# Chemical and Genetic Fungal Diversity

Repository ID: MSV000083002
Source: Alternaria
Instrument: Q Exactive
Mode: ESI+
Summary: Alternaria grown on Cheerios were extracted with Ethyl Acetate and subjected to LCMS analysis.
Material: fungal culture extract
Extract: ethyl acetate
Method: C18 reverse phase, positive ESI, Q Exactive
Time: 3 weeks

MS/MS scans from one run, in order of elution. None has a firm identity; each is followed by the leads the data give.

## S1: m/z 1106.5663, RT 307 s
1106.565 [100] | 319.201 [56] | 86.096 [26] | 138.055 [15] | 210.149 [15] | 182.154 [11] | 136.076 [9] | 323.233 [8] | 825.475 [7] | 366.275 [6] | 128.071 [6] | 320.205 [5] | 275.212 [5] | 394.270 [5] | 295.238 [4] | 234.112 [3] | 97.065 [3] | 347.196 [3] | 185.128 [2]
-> Ion formula probably C56H80N7O16+. (p = 0.51).
Peak formulas, by exact mass: 86.096: C5H12N+ | 97.065: C6H9O+ | 128.071: C6H10NO2+ | 136.076: C8H10NO+ | 138.055: C7H8NO2+ | 182.154: C11H20NO+ | 185.128: C9H17N2O2+ | 210.149: C12H20NO2+ | 234.112: C13H16NO3+ | 275.212: C17H27N2O+ | 295.238: C17H31N2O2+ | 319.201: C18H27N2O3+ | 323.233: C18H31N2O3+ | 347.196: C19H27N2O4+ | 366.275: C20H36N3O3+ | 394.270: C21H36N3O4+ | 1106.565: C56H80N7O16+ (precursor)

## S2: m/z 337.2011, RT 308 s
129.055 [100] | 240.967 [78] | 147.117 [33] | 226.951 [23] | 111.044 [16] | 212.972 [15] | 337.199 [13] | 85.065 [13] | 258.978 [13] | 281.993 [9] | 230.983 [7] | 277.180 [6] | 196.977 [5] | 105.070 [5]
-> Ion formula probably C19H29O5+. (p = 0.77).
Peak formulas, by exact mass: 85.065: C5H9O+ | 105.070: C8H9+ | 111.044: C6H7O2+ | 129.055: C6H9O3+ | 147.117: C11H15+ | 277.180: C17H25O3+ (loss of C2H4O2) | 337.199: C19H29O5+ (precursor)

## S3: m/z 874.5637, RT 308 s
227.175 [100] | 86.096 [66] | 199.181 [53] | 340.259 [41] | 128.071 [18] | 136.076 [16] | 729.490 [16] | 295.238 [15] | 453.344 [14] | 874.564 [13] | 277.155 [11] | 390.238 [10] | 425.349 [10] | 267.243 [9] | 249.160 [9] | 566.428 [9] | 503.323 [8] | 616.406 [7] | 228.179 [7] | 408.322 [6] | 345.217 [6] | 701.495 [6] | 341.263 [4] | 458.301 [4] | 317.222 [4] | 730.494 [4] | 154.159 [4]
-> Ion formula probably C45H76N7O10+. (p = 0.56).
Peak formulas, by exact mass: 86.096: C5H12N+ | 128.071: C6H10NO2+ | 136.076: C8H10NO+ | 154.159: C10H20N+ | 199.181: C11H23N2O+ | 227.175: C12H23N2O2+ | 249.160: C14H21N2O2+ | 267.243: C16H31N2O+ | 277.155: C15H21N2O3+ | 295.238: C17H31N2O2+ | 317.222: C19H29N2O2+ | 340.259: C18H34N3O3+ | 345.217: C20H29N2O3+ | 390.238: C21H32N3O4+ | 408.322: C23H42N3O3+ | 425.349: C23H45N4O3+ | 458.301: C26H40N3O4+ | 729.490: C39H65N6O7+ | 874.564: C45H76N7O10+ (precursor)

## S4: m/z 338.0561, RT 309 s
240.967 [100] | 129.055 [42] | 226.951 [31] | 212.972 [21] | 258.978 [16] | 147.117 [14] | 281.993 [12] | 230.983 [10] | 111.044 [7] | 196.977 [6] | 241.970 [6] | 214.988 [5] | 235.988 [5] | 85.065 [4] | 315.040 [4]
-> Reads as inorganic or metal-containing ion. This scan alone may not settle the call. (p = 0.78)

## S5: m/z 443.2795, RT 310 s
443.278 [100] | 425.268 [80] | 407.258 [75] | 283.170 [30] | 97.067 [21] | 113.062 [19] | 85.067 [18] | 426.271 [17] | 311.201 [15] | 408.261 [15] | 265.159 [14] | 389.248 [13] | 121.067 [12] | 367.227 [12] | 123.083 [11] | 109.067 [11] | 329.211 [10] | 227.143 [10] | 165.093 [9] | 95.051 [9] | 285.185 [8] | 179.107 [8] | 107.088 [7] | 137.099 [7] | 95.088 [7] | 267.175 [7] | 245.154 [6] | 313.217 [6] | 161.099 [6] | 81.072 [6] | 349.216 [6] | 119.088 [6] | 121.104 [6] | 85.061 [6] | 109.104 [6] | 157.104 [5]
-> Ion C27H39O5+, likely [M+H]+ of C27H38O5; structure open. (p = 0.81).
Peak formulas, by exact mass: 179.107: C11H15O2+ | 227.143: C16H19O+ | 245.154: C16H21O2+ | 265.159: C19H21O+ | 267.175: C19H23O+ | 283.170: C19H23O2+ | 285.185: C19H25O2+ | 311.201: C21H27O2+ | 313.217: C21H29O2+ | 329.211: C21H29O3+ | 349.216: C24H29O2+ (loss of C3H10O3) | 367.227: C24H31O3+ (loss of C3H8O2) | 389.248: C27H33O2+ (loss of 3 H2O) | 407.258: C27H35O3+ (loss of 2 H2O) | 425.268: C27H37O4+ (loss of H2O) | 443.278: C27H39O5+ (precursor)
Structure candidates for C27H38O5 [M+H]+, most likely first: 0.13 CC1CCC2(OC1)OC1CC3C4CC=C5CC(=O)CCC5(C)C4CC(=O)C3(C)C1(O)C2C | 0.87 none of these

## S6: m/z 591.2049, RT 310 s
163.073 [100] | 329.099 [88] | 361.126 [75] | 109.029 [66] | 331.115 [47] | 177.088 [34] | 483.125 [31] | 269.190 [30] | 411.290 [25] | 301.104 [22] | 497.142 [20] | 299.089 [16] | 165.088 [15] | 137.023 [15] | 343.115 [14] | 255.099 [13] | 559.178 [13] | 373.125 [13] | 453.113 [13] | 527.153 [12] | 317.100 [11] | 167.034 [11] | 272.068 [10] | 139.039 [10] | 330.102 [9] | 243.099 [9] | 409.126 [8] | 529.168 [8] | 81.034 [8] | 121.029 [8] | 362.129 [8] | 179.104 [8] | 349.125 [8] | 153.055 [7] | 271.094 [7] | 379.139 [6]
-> Precursor loses CH4O to 559.178. Small ions: 153.055 C8H9O3+, 139.039 C7H7O3+, 109.029 C6H5O2+, 81.034 C5H5O+.

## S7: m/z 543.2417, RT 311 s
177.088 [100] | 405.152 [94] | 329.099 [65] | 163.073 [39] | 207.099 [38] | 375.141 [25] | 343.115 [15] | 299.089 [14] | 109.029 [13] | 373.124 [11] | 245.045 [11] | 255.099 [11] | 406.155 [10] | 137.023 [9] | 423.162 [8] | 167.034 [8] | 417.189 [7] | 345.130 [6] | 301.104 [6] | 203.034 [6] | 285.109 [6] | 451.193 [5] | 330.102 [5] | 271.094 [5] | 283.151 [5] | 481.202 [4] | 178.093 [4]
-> Small ions: 109.029 C6H5O2+.

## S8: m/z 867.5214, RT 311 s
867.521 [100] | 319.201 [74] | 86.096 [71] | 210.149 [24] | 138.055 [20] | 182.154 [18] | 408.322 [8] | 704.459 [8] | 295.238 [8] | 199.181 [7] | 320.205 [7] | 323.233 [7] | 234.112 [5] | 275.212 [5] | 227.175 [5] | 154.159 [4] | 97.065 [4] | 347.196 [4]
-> Small ions: 154.159 C10H20N+, 138.055 C7H8NO2+, 97.065 C6H9O+, 86.096 C5H12N+. Commonly read as 86.096 (leucine or isoleucine immonium), though other structures fit.

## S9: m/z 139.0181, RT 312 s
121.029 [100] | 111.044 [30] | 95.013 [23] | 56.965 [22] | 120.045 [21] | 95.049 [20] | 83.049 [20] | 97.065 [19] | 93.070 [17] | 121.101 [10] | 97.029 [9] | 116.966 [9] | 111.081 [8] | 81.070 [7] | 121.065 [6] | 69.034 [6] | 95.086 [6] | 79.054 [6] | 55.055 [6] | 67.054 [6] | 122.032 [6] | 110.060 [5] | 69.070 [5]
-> Probably not a sample metabolite as such: calcium adduct ion, CaC4H7N2O+. This scan alone may not settle the call. (p = 0.77)

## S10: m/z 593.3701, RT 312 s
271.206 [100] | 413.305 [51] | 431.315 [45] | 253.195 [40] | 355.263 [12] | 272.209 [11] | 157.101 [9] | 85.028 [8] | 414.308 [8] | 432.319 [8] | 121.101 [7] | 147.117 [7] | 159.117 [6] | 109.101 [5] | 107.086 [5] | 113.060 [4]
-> Tentatively CC1C2C(CC3C4CC=C5CC(O)CCC5(C)C4CCC32C)OC12CCC(C)(COC1OC(CO)C(O)C(O)C1O)O2 or a related isomer (C33H52O9, [M+H]+). Likely class: Steroids and steroid derivatives. (p = 0.50).
Peak formulas, by exact mass: 85.028: C4H5O2+ | 107.086: C8H11+ | 109.101: C8H13+ | 113.060: C6H9O2+ | 121.101: C9H13+ | 147.117: C11H15+ | 157.101: C12H13+ | 159.117: C12H15+ | 253.195: C19H25+ | 271.206: C19H27O+ | 355.263: C24H35O2+ | 413.305: C27H41O3+ | 431.315: C27H43O4+

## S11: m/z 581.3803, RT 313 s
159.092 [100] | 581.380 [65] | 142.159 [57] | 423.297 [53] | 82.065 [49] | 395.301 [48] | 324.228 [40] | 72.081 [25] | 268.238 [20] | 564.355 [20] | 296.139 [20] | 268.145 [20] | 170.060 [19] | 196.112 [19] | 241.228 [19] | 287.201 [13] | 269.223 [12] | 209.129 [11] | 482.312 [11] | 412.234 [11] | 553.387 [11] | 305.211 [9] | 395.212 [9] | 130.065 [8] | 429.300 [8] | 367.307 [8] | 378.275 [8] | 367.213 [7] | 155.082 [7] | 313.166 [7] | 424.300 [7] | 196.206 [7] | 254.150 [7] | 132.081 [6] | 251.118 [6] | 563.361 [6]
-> Formula candidates: C32H49N6O4+ 0.22. Precursor loses NH3 to 564.355. Small ions: 159.092 C10H11N2+, 155.082 C7H11N2O2+, 142.159 C9H20N+, 132.081 C9H10N+, 130.065 C9H8N+, 82.065 C5H8N+, 72.081 C4H10N+. Commonly read as 159.092 (tryptophan immonium), though other structures fit.

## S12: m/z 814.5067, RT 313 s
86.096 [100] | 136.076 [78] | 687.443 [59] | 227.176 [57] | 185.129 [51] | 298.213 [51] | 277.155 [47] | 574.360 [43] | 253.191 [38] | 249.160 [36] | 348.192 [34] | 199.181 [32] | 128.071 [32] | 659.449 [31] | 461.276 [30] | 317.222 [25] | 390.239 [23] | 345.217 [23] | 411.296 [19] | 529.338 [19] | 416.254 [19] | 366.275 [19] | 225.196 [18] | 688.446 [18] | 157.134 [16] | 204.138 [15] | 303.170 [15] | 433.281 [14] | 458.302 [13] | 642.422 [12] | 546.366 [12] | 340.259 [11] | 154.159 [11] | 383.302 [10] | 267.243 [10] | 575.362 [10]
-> Small ions: 157.134 C8H17N2O+, 154.159 C10H20N+, 136.076 C8H10NO+, 128.071 C6H10NO2+, 86.096 C5H12N+. Commonly read as 136.076 (tyrosine immonium), 86.096 (leucine or isoleucine immonium), though other structures fit.

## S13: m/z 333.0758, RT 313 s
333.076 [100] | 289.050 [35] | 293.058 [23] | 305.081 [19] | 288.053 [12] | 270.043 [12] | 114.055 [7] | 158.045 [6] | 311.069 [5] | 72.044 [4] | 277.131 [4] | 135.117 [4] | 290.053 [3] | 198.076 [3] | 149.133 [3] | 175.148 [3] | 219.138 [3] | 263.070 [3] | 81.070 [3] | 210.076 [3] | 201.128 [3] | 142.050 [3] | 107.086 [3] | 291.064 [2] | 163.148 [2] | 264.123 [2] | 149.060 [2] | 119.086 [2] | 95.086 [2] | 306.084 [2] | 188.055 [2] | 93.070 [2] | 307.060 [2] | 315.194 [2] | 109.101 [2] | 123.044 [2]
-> Ion C20H13O5+, likely [M+H]+ of C20H12O5; structure open.

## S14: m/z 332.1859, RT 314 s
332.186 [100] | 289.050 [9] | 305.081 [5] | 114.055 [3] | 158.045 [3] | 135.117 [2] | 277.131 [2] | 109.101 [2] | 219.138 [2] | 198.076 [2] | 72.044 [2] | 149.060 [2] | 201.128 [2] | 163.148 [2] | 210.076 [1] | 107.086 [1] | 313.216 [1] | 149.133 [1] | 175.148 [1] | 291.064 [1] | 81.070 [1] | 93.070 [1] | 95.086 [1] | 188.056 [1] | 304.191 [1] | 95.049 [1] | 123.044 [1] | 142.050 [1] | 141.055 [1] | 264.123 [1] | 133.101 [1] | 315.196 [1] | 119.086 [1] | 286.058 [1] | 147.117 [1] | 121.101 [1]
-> Ion formula probably C19H26NO4+. (p = 0.59).
Peak formulas, by exact mass: 72.044: C3H6NO+ | 81.070: C6H9+ | 93.070: C7H9+ | 95.049: C6H7O+ | 95.086: C7H11+ | 107.086: C8H11+ | 109.101: C8H13+ | 114.055: C5H8NO2+ | 119.086: C9H11+ | 121.101: C9H13+ | 123.044: C7H7O2+ | 133.101: C10H13+ | 135.117: C10H15+ | 141.055: C7H9O3+ | 142.050: C6H8NO3+ | 147.117: C11H15+ | 149.060: C9H9O2+ | 149.133: C11H17+ | 158.045: C6H8NO4+ | 163.148: C12H19+ | 175.148: C13H19+ | 198.076: C9H12NO4+ | 201.128: C14H17O+ | 210.076: C10H12NO4+ | 219.138: C14H19O2+ | 264.123: C14H18NO4+ (loss of C5H8) | 277.131: C15H19NO4+• | 304.191: C18H26NO3+ (loss of CO) | 332.186: C19H26NO4+ (precursor)

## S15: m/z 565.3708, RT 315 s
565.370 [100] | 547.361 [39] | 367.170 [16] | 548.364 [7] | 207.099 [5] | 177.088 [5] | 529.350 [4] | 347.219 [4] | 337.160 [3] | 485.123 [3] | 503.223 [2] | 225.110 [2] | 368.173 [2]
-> Ion C30H54NaO8+, likely [M+Na]+ of C30H54O8; structure open. (p = 0.78).
Peak formulas, by exact mass: 177.088: C9H14NaO2+ | 207.099: C10H16NaO3+ | 225.110: C10H18NaO4+ | 347.219: C19H32NaO4+ | 547.361: C30H52NaO7+ (loss of H2O) | 565.370: C30H54NaO8+ (precursor)

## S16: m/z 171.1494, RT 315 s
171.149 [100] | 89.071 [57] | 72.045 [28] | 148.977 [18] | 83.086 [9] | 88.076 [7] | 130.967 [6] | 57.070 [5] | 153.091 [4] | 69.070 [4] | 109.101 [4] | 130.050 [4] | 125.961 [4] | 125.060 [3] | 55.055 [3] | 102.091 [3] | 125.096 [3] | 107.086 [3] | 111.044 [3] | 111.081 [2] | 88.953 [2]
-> [M+H]+ of C9H18N2O; best candidate, uncertain: 3-Cyclohexyl-1,1-dimethylurea, CN(C)C(=O)NC1CCCCC1. (p = 0.52).
Peak formulas, by exact mass: 55.055: C4H7+ | 57.070: C4H9+ | 69.070: C5H9+ | 72.045: C3H6NO+ (loss of C6H13N) | 83.086: C6H11+ (loss of C3H8N2O) | 88.076: C4H10NO+ (loss of C5H9N) | 89.071: C3H9N2O+ (loss of C6H10) | 102.091: C5H12NO+ (loss of C4H7N) | 107.086: C8H11+ (loss of CH8N2O) | 109.101: C8H13+ (loss of CH6N2O) | 111.081: C7H11O+ (loss of C2H8N2) | 125.096: C8H13O+ (loss of CH6N2) | 171.149: C9H19N2O+ (precursor)
Structure candidates for C9H18N2O [M+H]+, most likely first: 0.52 3-Cyclohexyl-1,1-dimethylurea, CN(C)C(=O)NC1CCCCC1 | 0.48 none of these
